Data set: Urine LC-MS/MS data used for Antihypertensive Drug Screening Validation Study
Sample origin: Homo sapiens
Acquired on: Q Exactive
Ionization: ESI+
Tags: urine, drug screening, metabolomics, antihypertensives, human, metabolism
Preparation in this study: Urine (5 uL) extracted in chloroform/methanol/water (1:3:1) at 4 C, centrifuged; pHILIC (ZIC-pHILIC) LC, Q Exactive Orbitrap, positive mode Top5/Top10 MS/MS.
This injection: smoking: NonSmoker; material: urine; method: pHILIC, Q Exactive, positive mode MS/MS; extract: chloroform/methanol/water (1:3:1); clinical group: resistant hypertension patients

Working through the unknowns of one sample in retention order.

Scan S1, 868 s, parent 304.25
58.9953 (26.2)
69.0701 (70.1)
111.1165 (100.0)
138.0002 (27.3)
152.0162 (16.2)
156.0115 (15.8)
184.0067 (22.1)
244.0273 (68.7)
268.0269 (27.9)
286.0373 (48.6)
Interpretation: Small ions: 111.1165 C8H15+, 69.0701 C5H9+.

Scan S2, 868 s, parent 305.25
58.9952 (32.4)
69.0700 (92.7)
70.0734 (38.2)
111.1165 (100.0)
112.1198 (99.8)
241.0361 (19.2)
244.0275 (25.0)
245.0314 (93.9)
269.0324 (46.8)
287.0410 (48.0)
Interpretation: Tentative composition C16H34NO4+. What was isolated is the M+1 isotope of that ion.

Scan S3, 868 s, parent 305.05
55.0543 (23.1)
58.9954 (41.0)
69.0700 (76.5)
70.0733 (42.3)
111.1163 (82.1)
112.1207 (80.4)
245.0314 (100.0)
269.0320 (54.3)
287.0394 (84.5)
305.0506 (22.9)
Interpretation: Small ions: 69.0700 C5H9+, 55.0543 C4H7+.

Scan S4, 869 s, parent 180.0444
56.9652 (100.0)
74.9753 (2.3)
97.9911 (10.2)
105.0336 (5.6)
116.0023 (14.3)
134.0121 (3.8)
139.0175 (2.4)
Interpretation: Reads as calcium adduct ion (CaC6H10N3O+). Estimated probability 0.90.

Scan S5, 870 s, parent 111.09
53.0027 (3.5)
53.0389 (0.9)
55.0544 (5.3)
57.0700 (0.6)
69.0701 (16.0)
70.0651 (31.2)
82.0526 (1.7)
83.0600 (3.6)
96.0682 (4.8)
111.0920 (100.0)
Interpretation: Small ions: 83.0600 C4H7N2+, 70.0651 C4H8N+, 69.0701 C5H9+, 55.0544 C4H7+. Commonly read as 70.0651 (proline immonium), though other structures fit.

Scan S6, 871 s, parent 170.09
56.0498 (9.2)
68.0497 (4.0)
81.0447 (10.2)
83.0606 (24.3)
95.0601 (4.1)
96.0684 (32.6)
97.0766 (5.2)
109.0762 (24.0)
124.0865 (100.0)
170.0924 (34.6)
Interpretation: Small ions: 124.0865 C6H10N3+, 56.0498 C3H6N+.

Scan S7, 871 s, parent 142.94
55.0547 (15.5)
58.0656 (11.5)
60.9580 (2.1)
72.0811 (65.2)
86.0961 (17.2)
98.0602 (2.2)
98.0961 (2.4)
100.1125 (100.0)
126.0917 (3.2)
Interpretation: Not annotated.

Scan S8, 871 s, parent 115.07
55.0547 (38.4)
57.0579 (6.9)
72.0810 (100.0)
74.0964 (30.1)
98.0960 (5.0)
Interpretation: Unassigned.

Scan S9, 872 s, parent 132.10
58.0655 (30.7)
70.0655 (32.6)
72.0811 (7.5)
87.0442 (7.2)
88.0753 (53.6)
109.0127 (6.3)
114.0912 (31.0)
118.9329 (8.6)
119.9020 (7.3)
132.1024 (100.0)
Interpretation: Small ions: 114.0912 C6H12NO+, 88.0753 C4H10NO+, 58.0655 C3H8N+.

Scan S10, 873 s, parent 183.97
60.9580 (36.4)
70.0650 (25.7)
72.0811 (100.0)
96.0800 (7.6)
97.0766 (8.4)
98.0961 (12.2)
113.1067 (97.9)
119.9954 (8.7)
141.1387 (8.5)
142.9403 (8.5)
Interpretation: No annotation.

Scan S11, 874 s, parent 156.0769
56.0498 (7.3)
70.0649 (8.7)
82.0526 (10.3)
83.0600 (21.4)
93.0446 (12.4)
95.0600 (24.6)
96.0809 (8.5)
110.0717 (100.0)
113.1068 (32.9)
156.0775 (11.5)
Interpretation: Small ions: 110.0717 C5H8N3+, 95.0600 C5H7N2+, 93.0446 C5H5N2+, 83.0600 C4H7N2+, 70.0649 C4H8N+, 56.0498 C3H6N+. Commonly read as 110.0717 (histidine immonium), though other structures fit.

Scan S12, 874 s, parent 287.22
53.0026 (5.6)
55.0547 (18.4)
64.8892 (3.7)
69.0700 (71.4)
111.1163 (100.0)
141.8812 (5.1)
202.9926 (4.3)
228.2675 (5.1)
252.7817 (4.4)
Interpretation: Small ions: 111.1163 C8H15+, 69.0700 C5H9+, 55.0547 C4H7+.

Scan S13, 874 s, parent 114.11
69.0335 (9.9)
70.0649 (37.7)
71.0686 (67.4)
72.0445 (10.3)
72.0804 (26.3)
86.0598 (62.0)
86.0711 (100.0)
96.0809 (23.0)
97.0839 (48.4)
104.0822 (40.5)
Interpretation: Not annotated.

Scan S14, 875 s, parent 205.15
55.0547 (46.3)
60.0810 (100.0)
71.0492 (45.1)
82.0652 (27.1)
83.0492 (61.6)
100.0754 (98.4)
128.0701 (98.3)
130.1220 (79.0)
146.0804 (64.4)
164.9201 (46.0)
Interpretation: Small ions: 60.0810 C3H10N+.

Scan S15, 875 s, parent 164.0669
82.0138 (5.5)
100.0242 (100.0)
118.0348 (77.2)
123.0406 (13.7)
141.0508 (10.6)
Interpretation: Reads as magnesium adduct ion (MgC6H10N3O+). Estimated probability 0.56.

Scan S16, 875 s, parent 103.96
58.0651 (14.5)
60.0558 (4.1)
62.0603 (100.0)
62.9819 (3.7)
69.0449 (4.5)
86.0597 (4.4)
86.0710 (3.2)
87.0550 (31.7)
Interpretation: Unknown.

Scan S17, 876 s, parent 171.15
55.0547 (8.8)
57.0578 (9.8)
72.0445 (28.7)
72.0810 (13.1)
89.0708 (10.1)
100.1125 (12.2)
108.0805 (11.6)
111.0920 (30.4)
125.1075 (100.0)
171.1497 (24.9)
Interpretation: Small ions: 125.1075 C7H13N2+, 111.0920 C6H11N2+, 100.1125 C6H14N+, 89.0708 C3H9N2O+, 72.0810 C4H10N+, 72.0445 C3H6NO+, 55.0547 C4H7+.

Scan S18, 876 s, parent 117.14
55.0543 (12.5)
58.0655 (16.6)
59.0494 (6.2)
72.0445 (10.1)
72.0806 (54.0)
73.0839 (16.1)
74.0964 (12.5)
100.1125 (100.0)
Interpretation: Small ions: 100.1125 C6H14N+, 74.0964 C4H12N+, 72.0806 C4H10N+, 58.0655 C3H8N+.

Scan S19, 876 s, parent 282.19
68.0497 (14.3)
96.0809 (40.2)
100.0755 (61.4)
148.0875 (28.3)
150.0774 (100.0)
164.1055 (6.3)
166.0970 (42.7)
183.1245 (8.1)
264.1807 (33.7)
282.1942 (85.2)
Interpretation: Small ions: 100.0755 C5H10NO+, 96.0809 C6H10N+, 68.0497 C4H6N+.

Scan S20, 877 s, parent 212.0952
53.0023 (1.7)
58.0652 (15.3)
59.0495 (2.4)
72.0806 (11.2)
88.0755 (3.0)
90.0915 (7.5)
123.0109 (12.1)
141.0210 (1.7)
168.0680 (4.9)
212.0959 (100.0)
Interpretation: Small ions: 90.0915 C4H12NO+, 88.0755 C4H10NO+, 72.0806 C4H10N+, 59.0495 C3H7O+, 58.0652 C3H8N+.

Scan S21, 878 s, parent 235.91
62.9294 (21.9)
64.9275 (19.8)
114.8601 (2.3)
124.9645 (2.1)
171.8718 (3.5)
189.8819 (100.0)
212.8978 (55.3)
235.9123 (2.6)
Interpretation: Reads as inorganic or metal-containing ion. Estimated probability 0.80.

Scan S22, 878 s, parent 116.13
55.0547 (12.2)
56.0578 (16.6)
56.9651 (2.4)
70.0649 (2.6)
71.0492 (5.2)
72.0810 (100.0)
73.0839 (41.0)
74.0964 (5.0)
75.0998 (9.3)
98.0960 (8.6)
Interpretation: Small ions: 74.0964 C4H12N+, 72.0810 C4H10N+.

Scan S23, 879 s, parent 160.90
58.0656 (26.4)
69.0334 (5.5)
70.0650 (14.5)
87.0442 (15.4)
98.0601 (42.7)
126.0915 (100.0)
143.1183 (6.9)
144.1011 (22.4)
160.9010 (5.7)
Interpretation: Unknown.

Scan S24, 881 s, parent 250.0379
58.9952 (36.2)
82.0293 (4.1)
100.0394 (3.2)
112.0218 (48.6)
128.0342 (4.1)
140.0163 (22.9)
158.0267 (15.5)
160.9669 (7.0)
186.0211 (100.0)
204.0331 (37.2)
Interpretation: No confident match or formula.

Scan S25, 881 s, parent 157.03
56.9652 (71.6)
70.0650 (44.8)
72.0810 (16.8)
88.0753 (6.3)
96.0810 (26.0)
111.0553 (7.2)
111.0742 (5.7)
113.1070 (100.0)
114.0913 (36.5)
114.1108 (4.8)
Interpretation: Small ions: 111.0553 C5H7N2O+.

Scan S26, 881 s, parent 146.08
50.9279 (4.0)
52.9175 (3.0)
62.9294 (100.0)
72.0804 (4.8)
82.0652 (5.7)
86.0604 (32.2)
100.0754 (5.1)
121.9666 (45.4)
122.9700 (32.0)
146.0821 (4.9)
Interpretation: Small ions: 86.0604 C4H8NO+, 82.0652 C5H8N+.

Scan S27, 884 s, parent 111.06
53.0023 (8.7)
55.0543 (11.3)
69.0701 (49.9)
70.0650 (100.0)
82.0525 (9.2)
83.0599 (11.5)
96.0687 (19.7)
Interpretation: Not annotated.

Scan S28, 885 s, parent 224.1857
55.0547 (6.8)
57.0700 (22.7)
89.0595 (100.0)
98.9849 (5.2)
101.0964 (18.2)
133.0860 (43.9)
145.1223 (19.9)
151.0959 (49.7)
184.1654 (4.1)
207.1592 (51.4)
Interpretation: No confident match or formula.

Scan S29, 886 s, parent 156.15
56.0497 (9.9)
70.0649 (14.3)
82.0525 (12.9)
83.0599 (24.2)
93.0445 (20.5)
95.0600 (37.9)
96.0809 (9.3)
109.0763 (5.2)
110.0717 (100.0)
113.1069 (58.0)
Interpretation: Small ions: 113.1069 C6H13N2+, 96.0809 C6H10N+, 83.0599 C4H7N2+, 70.0649 C4H8N+, 56.0497 C3H6N+.

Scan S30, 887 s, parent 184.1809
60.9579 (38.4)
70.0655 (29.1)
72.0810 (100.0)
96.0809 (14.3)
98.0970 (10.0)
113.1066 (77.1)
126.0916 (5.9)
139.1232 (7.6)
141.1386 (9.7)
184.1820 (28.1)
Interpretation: Small ions: 141.1386 C8H17N2+, 139.1232 C8H15N2+, 98.0970 C6H12N+, 96.0809 C6H10N+, 72.0810 C4H10N+, 70.0655 C4H8N+. Commonly read as 70.0655 (proline immonium), though other structures fit.

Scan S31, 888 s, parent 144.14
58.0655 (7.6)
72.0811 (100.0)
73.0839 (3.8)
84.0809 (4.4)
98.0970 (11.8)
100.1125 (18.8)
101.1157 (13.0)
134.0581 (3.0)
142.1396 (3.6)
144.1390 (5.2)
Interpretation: Small ions: 100.1125 C6H14N+, 98.0970 C6H12N+, 72.0811 C4H10N+, 58.0655 C3H8N+.

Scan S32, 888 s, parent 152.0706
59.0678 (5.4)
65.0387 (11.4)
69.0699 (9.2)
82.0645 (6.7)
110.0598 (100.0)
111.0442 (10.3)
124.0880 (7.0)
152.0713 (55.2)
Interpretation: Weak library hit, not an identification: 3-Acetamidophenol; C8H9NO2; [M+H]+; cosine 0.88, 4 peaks. Small ions: 111.0442 C6H7O2+, 69.0699 C5H9+, 65.0387 C5H5+.

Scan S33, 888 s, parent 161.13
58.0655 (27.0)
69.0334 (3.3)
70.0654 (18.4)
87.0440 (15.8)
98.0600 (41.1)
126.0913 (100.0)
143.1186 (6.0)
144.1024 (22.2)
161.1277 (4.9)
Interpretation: Small ions: 144.1024 C7H14NO2+, 143.1186 C7H15N2O+, 87.0440 C4H7O2+, 70.0654 C4H8N+, 58.0655 C3H8N+. Commonly read as 70.0654 (proline immonium), though other structures fit.

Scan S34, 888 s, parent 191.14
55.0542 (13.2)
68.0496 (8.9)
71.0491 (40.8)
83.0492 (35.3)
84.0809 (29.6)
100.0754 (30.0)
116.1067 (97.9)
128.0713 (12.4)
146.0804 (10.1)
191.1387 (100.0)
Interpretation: Small ions: 84.0809 C5H10N+, 83.0492 C5H7O+, 71.0491 C4H7O+, 55.0542 C4H7+. Commonly read as 84.0809 (lysine or pipecolate immonium), though other structures fit.
